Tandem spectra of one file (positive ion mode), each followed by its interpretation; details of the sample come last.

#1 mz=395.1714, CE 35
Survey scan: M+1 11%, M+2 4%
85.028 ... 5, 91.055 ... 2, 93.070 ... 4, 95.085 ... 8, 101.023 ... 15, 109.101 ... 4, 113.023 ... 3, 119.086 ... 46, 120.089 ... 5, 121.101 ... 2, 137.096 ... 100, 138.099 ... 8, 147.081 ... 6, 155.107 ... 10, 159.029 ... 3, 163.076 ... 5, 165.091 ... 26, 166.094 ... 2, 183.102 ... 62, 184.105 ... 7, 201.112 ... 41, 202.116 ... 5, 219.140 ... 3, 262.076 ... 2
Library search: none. Formula candidates: C20H27O8+ (score 0.34, explains 84%). Fragments with one fitting formula: 155.107 C9H15O2+, 137.096 C9H13O+, 119.086 C9H11+, 101.023 C4H5O3+, 95.085 C7H11+. RT = 6.5 min

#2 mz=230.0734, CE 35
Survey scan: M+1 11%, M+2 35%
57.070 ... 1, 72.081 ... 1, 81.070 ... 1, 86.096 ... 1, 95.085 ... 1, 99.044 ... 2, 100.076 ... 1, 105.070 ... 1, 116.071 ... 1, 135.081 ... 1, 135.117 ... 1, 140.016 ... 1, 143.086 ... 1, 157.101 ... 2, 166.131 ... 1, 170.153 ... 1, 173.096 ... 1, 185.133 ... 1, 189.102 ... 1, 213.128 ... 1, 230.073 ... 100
The ion is C14H13ClN+. May be an in-source fragment. RT = 6.4 min

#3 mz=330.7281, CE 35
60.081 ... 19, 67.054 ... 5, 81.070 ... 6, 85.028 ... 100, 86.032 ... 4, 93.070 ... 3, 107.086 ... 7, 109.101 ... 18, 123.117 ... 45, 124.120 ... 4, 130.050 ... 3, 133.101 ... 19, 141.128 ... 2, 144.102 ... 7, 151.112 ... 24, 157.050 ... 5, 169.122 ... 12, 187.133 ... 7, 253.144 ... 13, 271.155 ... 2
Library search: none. Formula: undetermined. Fragments with one fitting formula: 123.117 C9H15+, 109.101 C8H13+, 107.086 C8H11+, 85.028 C4H5O2+, 81.070 C6H9+, 60.081 C3H10N+. Possible markers: 85.028 (the acylcarnitine marker). RT = 6.5 min

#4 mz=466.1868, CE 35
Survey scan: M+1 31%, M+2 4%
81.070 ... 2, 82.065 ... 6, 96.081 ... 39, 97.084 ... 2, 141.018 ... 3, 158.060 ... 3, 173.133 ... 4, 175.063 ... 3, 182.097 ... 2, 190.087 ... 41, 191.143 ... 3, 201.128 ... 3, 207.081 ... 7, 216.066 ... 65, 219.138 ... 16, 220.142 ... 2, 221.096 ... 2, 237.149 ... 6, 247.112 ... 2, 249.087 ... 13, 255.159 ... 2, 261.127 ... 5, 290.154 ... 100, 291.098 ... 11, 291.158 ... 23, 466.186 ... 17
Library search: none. Formula: undetermined. Losses from the precursor: C6H8O6 to 290.154. Fragments with one fitting formula: 96.081 C6H10N+, 82.065 C5H8N+. RT = 6.4 min

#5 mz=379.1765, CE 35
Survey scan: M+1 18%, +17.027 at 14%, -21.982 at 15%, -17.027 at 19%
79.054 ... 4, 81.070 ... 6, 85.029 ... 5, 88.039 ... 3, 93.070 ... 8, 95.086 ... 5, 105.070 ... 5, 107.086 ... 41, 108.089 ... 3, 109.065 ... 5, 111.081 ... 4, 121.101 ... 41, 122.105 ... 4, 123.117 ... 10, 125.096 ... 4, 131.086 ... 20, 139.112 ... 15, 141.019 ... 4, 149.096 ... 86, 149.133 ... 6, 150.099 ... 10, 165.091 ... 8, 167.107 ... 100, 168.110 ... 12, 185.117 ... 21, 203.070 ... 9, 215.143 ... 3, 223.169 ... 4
Tentative composition C20H27O7+. (p = 0.71). RT = 6.4 min.
Assigned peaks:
203.070 C12H11O3+
185.117 C10H17O3+
167.107 C10H15O2+
165.091 C10H13O2+
149.133 C11H17+
149.096 C10H13O+
141.019 C6H5O4+
139.112 C9H15O+
131.086 C10H11+
125.096 C8H13O+
123.117 C9H15+
121.101 C9H13+
109.065 C7H9O+
107.086 C8H11+
105.070 C8H9+
95.086 C7H11+
93.070 C7H9+
85.029 C4H5O2+
81.070 C6H9+

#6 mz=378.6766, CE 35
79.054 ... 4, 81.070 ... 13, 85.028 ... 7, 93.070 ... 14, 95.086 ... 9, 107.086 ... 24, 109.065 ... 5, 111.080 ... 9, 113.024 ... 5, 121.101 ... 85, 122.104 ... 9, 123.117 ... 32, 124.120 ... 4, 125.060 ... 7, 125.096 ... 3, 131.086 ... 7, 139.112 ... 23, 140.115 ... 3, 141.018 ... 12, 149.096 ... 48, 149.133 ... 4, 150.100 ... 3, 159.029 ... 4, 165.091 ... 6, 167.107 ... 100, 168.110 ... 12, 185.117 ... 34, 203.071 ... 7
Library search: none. Formula: undetermined. Fragments with one fitting formula: 167.107 C10H15O2+, 165.091 C10H13O2+, 149.096 C10H13O+, 141.018 C6H5O4+, 139.112 C9H15O+, 131.086 C10H11+, 125.060 C7H9O2+, 123.117 C9H15+, 121.101 C9H13+, 113.024 C5H5O3+, 111.080 C7H11O+, 109.065 C7H9O+, 107.086 C8H11+, 95.086 C7H11+, 93.070 C7H9+, 85.028 C4H5O2+, 81.070 C6H9+. RT = 6.4 min

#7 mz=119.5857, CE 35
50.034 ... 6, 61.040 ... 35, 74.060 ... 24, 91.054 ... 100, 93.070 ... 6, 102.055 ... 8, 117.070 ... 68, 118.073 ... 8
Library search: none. Formula: undetermined. RT = 6.6 min

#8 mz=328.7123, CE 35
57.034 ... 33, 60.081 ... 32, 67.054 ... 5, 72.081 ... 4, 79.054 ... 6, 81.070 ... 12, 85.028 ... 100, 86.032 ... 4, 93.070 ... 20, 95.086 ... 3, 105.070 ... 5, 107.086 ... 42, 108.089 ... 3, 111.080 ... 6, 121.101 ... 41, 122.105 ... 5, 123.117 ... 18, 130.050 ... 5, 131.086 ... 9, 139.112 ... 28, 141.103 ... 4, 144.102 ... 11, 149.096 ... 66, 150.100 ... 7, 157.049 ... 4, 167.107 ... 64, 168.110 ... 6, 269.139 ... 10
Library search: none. Formula: undetermined. Fragments with one fitting formula: 123.117 C9H15+, 121.101 C9H13+, 111.080 C7H11O+, 107.086 C8H11+, 105.070 C8H9+, 93.070 C7H9+, 85.028 C4H5O2+, 81.070 C6H9+, 79.054 C6H7+, 60.081 C3H10N+, 57.034 C3H5O+. Possible markers: 85.028 (the acylcarnitine marker). RT = 6.3 min

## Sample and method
MS platform: Thermo Orbitrap Exploris 480
Run type: pooled QC
Run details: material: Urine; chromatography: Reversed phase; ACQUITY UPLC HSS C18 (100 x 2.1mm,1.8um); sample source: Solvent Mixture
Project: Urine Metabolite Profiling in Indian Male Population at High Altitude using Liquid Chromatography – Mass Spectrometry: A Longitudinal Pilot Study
